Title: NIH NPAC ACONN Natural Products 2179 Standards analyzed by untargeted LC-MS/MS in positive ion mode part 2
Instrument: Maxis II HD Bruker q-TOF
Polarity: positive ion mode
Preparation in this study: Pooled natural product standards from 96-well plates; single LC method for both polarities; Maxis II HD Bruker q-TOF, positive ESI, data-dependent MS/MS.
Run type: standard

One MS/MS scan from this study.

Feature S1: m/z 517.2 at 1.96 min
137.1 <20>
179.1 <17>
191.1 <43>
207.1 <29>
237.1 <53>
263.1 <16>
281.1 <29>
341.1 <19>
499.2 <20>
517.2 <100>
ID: Tentative composition C26H29O11+.
